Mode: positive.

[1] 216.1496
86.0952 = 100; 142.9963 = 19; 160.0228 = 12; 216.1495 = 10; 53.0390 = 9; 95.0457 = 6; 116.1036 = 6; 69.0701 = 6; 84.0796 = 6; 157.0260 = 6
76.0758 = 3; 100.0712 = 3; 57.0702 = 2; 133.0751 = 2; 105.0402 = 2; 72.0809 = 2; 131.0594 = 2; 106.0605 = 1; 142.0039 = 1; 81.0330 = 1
Ion formula probably C13H18N3+. This ion alone may not settle the call. RT 283 s.
Fragment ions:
216.1495: C13H18N3+ precursor
86.0952: C5H12N+
84.0796: C5H10N+
69.0701: C5H9+
53.0390: C4H5+

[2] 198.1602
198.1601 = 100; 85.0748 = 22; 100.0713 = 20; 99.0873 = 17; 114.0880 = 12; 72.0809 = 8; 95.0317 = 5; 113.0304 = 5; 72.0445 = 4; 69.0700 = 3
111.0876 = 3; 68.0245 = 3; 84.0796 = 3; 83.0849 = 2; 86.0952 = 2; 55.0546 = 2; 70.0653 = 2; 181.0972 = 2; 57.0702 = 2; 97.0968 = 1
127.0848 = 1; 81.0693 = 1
Ion formula probably C10H20N3O+. This spectrum alone may not be enough to confirm it. RT 283 s.

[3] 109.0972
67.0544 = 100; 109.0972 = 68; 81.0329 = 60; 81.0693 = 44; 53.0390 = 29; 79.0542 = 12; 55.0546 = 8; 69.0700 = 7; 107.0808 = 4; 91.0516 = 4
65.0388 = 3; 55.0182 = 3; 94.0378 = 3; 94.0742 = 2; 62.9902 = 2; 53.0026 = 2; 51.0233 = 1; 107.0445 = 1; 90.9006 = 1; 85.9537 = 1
No confident formula. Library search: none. RT 283 s.

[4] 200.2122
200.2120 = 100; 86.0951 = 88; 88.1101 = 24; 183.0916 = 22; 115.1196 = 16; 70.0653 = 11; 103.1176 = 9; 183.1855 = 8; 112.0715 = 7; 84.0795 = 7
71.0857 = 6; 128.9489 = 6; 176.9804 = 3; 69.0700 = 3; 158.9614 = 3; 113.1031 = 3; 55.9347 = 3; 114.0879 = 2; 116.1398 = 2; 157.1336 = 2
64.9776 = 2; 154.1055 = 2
Fragments with one fitting formula: 71.0857 C5H11+, 70.0653 C4H8N+. No confident formula. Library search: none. RT 283 s.

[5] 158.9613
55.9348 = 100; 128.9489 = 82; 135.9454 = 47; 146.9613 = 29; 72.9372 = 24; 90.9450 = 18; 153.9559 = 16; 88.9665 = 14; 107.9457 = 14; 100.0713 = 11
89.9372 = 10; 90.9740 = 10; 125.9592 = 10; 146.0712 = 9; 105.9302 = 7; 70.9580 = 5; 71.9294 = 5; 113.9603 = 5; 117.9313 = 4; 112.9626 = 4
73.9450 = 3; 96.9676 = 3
Reads as inorganic or metal-containing ion. RT 284 s.

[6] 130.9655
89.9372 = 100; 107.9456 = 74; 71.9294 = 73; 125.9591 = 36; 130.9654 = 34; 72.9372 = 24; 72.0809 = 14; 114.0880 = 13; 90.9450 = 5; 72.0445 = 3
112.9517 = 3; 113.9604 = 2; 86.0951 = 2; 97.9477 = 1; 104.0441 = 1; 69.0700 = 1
Reads as inorganic or metal-containing ion. RT 284 s.

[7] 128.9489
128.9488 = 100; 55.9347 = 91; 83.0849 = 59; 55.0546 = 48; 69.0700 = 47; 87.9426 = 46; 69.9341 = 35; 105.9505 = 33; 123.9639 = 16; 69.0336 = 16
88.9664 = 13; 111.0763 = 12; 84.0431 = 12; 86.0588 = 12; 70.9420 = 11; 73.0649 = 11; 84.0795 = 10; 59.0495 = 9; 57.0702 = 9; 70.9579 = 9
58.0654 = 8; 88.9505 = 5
No confident formula. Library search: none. RT 285 s.

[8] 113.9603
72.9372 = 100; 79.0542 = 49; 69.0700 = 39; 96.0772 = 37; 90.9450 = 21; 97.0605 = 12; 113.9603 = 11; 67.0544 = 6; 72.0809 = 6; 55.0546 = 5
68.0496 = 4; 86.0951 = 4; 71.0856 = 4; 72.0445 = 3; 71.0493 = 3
No confident formula. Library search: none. RT 286 s.

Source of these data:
Source: Caenorhabditis elegans
Acquired on: Q Exactive HF
Sample metadata: genotype: cest-33 mutant; material: spent medium (exo-metabolome); method: positive ion mode
Title: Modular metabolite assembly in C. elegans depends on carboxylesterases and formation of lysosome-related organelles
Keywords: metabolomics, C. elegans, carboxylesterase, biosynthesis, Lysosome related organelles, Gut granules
